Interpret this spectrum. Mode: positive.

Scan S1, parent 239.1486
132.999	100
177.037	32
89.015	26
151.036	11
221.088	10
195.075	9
Composition C10H23O6+; not identified further. This scan alone may not settle the call. Some main peaks are unassigned, so the spectrum may be mixed. tR 3.0 min.

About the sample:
Sample origin: Homo sapiens
Instrument: LTQ Orbitrap Velos
Study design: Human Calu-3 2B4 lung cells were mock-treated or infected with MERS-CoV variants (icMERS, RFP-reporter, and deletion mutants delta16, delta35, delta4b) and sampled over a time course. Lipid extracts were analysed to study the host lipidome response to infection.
Time: 18 hours
Method: lipidomics, positive mode
Treatment: mock infection
Material: Calu-3 2B4 cells
Study: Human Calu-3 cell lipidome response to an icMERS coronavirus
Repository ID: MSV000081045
